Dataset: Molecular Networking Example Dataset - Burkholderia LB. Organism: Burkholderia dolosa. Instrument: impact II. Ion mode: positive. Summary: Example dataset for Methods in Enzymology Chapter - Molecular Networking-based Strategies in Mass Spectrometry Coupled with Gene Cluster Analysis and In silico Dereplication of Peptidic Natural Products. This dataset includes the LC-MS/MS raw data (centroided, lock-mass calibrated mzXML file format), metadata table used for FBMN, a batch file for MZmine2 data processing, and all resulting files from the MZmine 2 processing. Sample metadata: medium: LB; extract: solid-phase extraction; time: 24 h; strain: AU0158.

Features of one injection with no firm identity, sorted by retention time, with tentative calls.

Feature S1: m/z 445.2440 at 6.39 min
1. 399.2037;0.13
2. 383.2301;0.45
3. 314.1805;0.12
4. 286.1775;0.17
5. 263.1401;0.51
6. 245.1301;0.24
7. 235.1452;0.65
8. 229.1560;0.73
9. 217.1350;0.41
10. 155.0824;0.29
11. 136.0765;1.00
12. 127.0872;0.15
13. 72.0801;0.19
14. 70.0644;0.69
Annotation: Tentative formulas, best first: C23H33N4O5+ (score 0.11, explains 94%). Losses from the precursor: C2H6O to 399.2037. By mass alone: 136.0765 C8H10NO+, 127.0872 C6H11N2O+, 72.0801 C4H10N+, 70.0644 C4H8N+. Commonly read as 136.0765 (tyrosine immonium), 70.0644 (proline immonium), though other structures fit.

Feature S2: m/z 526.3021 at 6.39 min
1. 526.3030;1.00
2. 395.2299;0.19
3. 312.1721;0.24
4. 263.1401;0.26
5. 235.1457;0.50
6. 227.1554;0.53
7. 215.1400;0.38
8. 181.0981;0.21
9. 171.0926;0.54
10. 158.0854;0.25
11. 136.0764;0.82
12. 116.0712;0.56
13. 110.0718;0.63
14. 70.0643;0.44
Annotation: By mass alone: 136.0764 C8H10NO+, 116.0712 C5H10NO2+. Commonly read as 136.0764 (tyrosine immonium), though other structures fit.

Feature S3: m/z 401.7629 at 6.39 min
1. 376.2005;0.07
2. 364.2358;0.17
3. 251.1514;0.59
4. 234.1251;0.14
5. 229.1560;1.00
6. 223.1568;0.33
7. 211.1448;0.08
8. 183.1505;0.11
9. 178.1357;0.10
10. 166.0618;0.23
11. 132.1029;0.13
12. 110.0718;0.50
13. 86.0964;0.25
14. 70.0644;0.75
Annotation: By mass alone: 132.1029 C6H14NO2+, 86.0964 C5H12N+, 70.0644 C4H8N+. Commonly read as 86.0964 (leucine or isoleucine immonium), 70.0644 (proline immonium), though other structures fit.

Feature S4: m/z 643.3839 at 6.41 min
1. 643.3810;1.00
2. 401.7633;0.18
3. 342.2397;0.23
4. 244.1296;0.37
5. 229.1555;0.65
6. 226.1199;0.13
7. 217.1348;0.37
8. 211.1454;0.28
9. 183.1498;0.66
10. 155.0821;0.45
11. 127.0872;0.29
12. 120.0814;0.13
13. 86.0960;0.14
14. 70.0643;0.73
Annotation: C33H51N6O7+; most likely C33H50N6O7 as [M+H]+. No structure assigned. A better scan would help confirm this. Estimated probability 0.73.

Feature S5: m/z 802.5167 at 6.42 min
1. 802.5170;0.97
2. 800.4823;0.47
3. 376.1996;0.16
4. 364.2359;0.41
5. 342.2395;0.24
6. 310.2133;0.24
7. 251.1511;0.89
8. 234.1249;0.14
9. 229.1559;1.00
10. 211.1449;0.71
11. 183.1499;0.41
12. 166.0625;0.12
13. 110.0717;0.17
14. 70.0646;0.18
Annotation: Best ion formula, uncertain: C40H68N9O8+. Estimated probability 0.70.
Possible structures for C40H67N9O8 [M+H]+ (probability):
  CC(C)CC(N)C(=O)NC(Cc1cnc[nH]1)C(=O)NC(CC(C)C)C(=O)N1CCCC1C(=O)NC(CC(C)C)C(=O)N1CCCC1C(=O)NC(CC(C)C)C(=O)O: 0.41
  CC(C)CC(NC(=O)C(CC(C)C)NC(=O)C1CCCN1C(=O)C(CC(C)C)NC(=O)C1CCCN1C(=O)C(CC(C)C)NC(=O)C(N)Cc1cnc[nH]1)C(=O)O: 0.03
  not listed: 0.56

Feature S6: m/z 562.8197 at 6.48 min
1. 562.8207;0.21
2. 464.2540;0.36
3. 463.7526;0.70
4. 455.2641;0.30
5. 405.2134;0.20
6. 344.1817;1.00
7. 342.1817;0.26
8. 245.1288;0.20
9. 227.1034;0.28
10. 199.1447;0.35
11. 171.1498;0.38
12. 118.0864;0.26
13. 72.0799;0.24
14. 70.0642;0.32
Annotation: By mass alone: 171.1498 C9H19N2O+, 118.0864 C5H12NO2+.

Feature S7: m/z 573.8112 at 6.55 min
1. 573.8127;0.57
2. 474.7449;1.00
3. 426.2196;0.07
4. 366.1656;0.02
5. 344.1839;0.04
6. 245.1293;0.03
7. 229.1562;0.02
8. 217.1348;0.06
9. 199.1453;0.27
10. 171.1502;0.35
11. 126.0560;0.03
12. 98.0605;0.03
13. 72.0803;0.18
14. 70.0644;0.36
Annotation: By mass alone: 171.1502 C9H19N2O+, 72.0803 C4H10N+, 70.0644 C4H8N+. Commonly read as 70.0644 (proline immonium), though other structures fit.

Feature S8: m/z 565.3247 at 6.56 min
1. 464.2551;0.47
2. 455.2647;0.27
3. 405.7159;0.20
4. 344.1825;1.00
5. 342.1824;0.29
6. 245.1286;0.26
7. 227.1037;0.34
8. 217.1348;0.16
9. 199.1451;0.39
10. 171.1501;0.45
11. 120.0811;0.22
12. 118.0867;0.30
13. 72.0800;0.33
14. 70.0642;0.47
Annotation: By mass alone: 171.1501 C9H19N2O+, 120.0811 C8H10N+, 118.0867 C5H12NO2+. Commonly read as 120.0811 (phenylalanine immonium), though other structures fit.
